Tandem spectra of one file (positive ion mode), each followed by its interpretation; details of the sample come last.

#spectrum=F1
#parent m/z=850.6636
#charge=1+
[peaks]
124.9996|4%
184.0728|100% (C5H15NO4P+)
185.0765|3%
850.6710|30% (C50H93NO7P+ precursor)
END
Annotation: Likely formula C50H92NO7P ([M+H]+, ion C50H93NO7P+). (p = 0.79). Retention time: 3692 s.

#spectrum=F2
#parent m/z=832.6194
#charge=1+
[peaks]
91.0536|20% (C7H7+)
93.0692|14% (C7H9+)
95.0849|15% (C7H11+)
105.0693|14% (C8H9+)
107.0849|10% (C8H11+)
109.1006|7% (C8H13+)
117.0694|10% (C9H9+)
119.0850|16% (C9H11+)
121.1006|10% (C9H13+)
124.9992|5% (C2H6O4P+)
129.0541|8% (C6H9O3+)
131.0851|16% (C10H11+)
133.1007|12% (C10H13+)
135.1164|6% (C10H15+)
143.0853|5% (C11H11+)
145.1008|11% (C11H13+)
147.1163|6% (C11H15+)
157.1006|5% (C12H13+)
159.1165|6% (C12H15+)
184.0726|100% (C5H15NO4P+)
185.0761|7%
201.1630|5% (C15H21+)
348.3606|12% (C24H46N+)
359.2571|17% (C23H35O3+)
376.3925|29% (C26H50N+)
387.2881|18% (C25H39O3+)
446.3380|6% (C24H49NO4P+)
474.3688|15% (C26H53NO4P+)
END
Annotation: Best ion formula, uncertain: C49H87NO7P+. (p = 0.59). Retention time: 3729 s.

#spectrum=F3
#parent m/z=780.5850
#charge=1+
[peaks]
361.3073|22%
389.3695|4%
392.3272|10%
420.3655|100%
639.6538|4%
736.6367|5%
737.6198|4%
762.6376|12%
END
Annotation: Best ion formula, uncertain: C45H83NO7P+. This scan alone may not settle the call. Retention time: 3699 s.

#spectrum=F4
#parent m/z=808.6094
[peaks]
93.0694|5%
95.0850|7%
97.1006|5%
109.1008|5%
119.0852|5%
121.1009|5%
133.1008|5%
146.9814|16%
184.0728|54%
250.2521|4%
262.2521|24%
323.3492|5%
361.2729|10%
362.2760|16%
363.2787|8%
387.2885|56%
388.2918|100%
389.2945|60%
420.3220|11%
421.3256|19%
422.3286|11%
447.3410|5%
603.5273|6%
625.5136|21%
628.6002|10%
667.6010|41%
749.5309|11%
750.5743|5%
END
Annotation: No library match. No formula scored well. Fragments with one fitting formula: 121.1009 C9H13+, 119.0852 C9H11+, 97.1006 C7H13+, 95.0850 C7H11+. Retention time: 3695 s.

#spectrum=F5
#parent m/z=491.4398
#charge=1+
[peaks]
95.0851|9% (C7H11+)
97.1011|6% (C7H13+)
101.0986|2%
107.0849|3% (C8H11+)
109.1008|15% (C8H13+)
111.1158|5% (C8H15+)
123.1164|7% (C9H15+)
135.1161|4% (C10H15+)
137.0970|3%
137.1325|4% (C10H17+)
161.1316|4% (C12H17+)
178.8067|3%
183.1225|3%
265.1871|2%
400.9852|4%
401.9756|3%
402.9796|14%
415.4209|3%
441.4448|4%
491.4399|100% (C30H60NaO3+ precursor)
END
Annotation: Best ion formula, uncertain: C30H60NaO3+. Another ion of the same compound would help confirm this. (p = 0.67). Retention time: 3689 s.

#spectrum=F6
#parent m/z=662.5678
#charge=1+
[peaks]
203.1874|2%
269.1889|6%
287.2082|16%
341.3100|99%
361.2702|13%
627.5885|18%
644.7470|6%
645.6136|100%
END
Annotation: Ion formula C41H76NO5+; adduct and structure open. This scan alone may not settle the call. Retention time: 3712 s.

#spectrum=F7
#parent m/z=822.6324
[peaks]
146.9815|5%
184.0728|100% (C5H15NO4P+)
617.5845|8% (C41H77O3+)
639.5670|5% (C43H75O3+ (loss of C5H14NO4P))
763.5585|27% (C45H80O7P+ (loss of C3H9N))
822.6331|13% (C48H89NO7P+ precursor)
END
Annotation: A weak lead: PC O-40:5, C48H88NO7P, [M+H]+. This scan alone may not settle the call. (p = 0.65). Retention time: 3669 s.

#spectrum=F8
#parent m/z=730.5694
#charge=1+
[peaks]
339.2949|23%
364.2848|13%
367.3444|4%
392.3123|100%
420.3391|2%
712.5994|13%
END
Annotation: Best ion formula, uncertain: C41H81NO7P+. Retention time: 3677 s.

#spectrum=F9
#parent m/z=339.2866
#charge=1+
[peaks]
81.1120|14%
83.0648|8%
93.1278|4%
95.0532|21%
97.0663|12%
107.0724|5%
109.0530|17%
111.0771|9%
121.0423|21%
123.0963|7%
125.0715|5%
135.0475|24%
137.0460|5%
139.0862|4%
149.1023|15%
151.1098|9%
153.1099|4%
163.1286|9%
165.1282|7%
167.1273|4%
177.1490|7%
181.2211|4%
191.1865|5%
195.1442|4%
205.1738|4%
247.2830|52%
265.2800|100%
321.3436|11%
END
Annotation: Best ion formula, uncertain: C21H39O3+. This scan alone may not settle the call. Much of the strong signal is not assigned to this ion. Retention time: 3690 s.

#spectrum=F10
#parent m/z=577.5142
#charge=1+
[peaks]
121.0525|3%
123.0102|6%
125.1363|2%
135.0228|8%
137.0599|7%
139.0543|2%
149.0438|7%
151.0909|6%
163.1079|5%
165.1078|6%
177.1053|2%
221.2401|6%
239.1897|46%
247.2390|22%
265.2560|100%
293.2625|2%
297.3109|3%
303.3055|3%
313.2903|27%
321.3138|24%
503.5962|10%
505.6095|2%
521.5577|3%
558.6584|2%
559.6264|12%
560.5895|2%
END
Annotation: Best ion formula, uncertain: C37H69O4+. Retention time: 3679 s.

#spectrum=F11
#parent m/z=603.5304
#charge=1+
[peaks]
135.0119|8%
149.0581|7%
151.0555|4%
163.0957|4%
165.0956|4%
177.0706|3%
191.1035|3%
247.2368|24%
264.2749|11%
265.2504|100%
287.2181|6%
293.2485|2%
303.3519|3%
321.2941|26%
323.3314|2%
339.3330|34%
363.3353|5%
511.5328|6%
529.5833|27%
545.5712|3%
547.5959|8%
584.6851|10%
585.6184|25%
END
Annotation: Ion formula C39H71O4+; adduct and structure open. This scan alone may not settle the call. Retention time: 3705 s.

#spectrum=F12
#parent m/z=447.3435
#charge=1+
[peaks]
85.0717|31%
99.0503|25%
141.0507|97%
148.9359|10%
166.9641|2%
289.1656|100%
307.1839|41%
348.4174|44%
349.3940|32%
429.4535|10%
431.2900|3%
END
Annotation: Best ion formula, uncertain: C28H47O4+. This scan alone may not settle the call. Much of the strong signal is not assigned to this ion. Retention time: 3672 s.

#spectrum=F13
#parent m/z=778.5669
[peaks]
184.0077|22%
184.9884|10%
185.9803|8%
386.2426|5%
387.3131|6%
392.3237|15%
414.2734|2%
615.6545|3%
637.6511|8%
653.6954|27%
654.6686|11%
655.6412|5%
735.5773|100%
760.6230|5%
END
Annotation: Best ion formula, uncertain: C43H82NNaO7P+. This scan alone may not settle the call. Much of the strong signal is not assigned to this ion. Retention time: 3676 s.

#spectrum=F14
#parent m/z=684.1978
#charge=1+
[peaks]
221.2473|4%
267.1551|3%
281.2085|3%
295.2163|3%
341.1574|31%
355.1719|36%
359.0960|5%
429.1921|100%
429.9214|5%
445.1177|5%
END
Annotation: Likely siloxane background ion. This scan alone may not settle the call. (p = 0.93). Retention time: 3680 s.

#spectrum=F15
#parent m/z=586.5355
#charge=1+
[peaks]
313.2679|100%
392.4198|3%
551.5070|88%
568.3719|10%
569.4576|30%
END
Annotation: Ion formula C35H72NO5+; adduct and structure open. Much of the strong signal is not assigned to this ion. Retention time: 3667 s.

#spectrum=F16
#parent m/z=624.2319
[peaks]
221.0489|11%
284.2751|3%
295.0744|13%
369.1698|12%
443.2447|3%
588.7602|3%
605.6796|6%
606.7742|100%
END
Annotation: Likely siloxane background ion. This scan alone may not settle the call. (p = 0.93). Retention time: 3725 s.

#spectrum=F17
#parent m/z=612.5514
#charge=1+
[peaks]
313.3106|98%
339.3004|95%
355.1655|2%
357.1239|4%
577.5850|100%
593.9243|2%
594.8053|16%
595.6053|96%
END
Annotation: Best ion formula, uncertain: C37H74NO5+. This scan alone may not settle the call. Much of the strong signal is not assigned to this ion. Retention time: 3678 s.

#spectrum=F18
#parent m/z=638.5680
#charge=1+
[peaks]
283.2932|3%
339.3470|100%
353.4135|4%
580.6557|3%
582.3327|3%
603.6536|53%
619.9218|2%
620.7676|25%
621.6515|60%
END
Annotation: Best ion formula, uncertain: C39H76NO5+. This scan alone may not settle the call. Much of the strong signal is not assigned to this ion. Retention time: 3700 s.

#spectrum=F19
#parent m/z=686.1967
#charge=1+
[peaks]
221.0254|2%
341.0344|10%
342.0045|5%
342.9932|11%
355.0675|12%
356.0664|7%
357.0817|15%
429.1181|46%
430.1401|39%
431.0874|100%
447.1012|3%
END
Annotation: Likely siloxane background ion. This scan alone may not settle the call. (p = 0.93). Retention time: 3682 s.

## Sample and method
Species: Homo sapiens
Acquired on: LTQ Orbitrap Velos
Run details: material: Calu-3 2B4 cells; method: lipidomics, positive mode; time: 18 hours; treatment: mock infection
Data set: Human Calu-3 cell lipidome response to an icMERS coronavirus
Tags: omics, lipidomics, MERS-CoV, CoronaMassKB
